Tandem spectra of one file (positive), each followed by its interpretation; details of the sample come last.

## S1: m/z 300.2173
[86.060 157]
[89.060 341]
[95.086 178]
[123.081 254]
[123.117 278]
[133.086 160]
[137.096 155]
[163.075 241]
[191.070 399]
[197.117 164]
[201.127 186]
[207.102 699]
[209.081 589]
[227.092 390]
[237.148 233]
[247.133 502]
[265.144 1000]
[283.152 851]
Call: Composition C16H30NO4+; not identified further. This scan alone may not settle the call. Much of the strong signal is not assigned to this ion. Elutes at 7.2 min.

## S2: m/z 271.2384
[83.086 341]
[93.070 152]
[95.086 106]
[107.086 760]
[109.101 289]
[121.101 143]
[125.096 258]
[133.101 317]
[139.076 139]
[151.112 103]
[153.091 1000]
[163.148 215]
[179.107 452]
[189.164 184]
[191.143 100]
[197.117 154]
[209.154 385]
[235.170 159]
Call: Small ions: 109.101 C8H13+, 107.086 C8H11+, 83.086 C6H11+. No confident formula. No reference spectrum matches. Elutes at 7.2 min.

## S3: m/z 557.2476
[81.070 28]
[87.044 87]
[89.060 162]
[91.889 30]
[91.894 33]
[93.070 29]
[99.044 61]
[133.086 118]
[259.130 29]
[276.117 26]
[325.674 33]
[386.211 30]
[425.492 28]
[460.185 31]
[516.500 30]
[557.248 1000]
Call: Tentative composition C27H38N2NaO9+. Another ion of the same compound would help confirm this. Estimated probability 0.71. Elutes at 7.2 min.

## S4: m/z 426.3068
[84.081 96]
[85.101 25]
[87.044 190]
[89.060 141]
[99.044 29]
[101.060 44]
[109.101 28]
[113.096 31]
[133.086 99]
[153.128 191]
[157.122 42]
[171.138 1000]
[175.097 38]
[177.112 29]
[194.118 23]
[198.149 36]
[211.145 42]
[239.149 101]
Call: Tentative composition C20H44NO8+. Estimated probability 0.57. Elutes at 7.2 min.

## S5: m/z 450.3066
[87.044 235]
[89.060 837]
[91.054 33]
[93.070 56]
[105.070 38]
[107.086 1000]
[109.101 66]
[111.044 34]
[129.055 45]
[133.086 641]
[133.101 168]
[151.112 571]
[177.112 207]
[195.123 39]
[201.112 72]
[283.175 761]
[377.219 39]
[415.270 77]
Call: Tentative composition C22H44NO8+. Estimated probability 0.56. Elutes at 7.3 min.

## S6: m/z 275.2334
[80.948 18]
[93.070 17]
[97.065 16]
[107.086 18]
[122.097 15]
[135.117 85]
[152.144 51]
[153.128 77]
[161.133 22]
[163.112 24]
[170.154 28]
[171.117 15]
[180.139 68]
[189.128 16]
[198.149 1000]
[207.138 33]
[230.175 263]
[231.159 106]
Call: Mass differences fit C2H7N to 230.175. Tentative composition C14H31N2O3+. Estimated probability 0.67. Elutes at 7.3 min.

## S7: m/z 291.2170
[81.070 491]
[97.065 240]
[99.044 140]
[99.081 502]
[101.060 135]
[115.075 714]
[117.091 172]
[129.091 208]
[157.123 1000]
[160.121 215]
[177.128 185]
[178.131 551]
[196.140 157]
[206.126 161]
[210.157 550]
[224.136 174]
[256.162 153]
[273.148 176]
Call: C15H31O5+; most likely C15H30O5 as [M+H]+. No structure assigned. Estimated probability 0.79. Elutes at 7.3 min.
Possible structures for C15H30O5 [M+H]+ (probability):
- C=CCOCC(CC)(CO)COCC(CC)(CO)CO 0.38
- other 0.62

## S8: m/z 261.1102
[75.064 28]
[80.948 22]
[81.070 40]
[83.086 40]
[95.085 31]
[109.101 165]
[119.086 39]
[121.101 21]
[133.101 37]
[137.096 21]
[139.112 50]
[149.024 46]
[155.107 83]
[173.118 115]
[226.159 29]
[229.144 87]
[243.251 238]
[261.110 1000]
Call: Composition C13H18NaO4+; not identified further. Another ion of the same compound would help confirm this. Estimated probability 0.96. Elutes at 7.3 min.

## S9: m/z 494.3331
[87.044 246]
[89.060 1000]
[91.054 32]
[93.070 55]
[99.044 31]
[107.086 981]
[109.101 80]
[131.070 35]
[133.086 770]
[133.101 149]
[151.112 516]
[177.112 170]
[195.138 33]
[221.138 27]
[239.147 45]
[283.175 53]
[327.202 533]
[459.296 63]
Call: Small ions: 151.112 C10H15O+, 107.086 C8H11+, 89.060 C4H9O2+. Candidate ion formulas, none certain: C24H48NO9+ (93% of fragment height). If right, neutral C24H44O9, [M+NH4]+. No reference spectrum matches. Elutes at 7.4 min.

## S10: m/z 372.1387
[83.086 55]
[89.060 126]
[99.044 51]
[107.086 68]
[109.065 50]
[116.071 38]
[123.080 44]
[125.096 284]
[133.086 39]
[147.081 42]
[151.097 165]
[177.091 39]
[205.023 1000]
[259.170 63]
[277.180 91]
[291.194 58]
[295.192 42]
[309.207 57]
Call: Small ions: 151.097 C6H15O4+, 125.096 C8H13O+, 89.060 C4H9O2+. No confident formula. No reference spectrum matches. Elutes at 7.4 min.

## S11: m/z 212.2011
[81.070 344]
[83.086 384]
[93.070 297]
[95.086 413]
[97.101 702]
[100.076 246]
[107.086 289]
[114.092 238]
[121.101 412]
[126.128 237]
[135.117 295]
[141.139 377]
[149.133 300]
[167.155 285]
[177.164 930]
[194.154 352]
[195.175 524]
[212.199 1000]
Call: Mass differences fit NH3 to 195.175, H2O + NH3 to 177.164. Small ions: 97.101 C7H13+, 95.086 C7H11+, 83.086 C6H11+. Candidate ion formulas, none certain: C13H26NO+ (76% of fragment height). If right, neutral C13H25NO, [M+H]+. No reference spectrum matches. Elutes at 7.4 min.

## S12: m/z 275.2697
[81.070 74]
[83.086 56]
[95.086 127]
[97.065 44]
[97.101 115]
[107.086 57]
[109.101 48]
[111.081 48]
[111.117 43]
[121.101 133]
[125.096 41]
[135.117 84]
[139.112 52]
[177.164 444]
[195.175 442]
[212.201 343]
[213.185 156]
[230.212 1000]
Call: Mass differences fit C2H7N to 230.212. Small ions: 97.101 C7H13+, 83.086 C6H11+. Candidate ion formulas, none certain: C15H35N2O2+ (73% of fragment height). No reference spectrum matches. Elutes at 7.4 min.

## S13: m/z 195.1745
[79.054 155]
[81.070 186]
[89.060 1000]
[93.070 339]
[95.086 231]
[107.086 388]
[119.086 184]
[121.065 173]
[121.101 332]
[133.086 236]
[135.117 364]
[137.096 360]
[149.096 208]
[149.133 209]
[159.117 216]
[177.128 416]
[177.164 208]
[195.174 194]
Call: Mass differences fit H2O to 177.164, C2H6O to 149.133. Composition C13H23O+; not identified further. Possibly formed in the source. Estimated probability 1.00. Elutes at 7.4 min.

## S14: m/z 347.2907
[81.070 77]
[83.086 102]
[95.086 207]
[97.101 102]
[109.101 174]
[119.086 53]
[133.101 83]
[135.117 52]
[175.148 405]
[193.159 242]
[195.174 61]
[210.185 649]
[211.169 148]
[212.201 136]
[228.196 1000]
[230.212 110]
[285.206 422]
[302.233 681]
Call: Mass differences fit C2H7N to 302.233. Small ions: 109.101 C8H13+, 97.101 C7H13+, 95.086 C7H11+. Candidate ion formulas, none certain: C18H39N2O4+ (70% of fragment height). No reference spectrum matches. Elutes at 7.5 min.

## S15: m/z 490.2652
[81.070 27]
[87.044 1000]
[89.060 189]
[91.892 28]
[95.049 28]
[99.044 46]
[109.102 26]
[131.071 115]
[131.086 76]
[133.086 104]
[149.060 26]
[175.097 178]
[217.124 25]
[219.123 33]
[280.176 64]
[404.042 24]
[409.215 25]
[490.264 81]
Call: Tentative composition C23H40NO10+. Estimated probability 0.68. Elutes at 7.5 min.

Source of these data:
Source given for the study: Ocean Environmental Samples
Instrument: Q Exactive
Study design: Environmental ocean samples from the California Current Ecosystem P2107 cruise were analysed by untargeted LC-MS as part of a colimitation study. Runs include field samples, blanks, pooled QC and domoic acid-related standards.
Method: Q Exactive
Dataset: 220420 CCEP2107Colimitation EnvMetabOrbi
Tags: Ocean
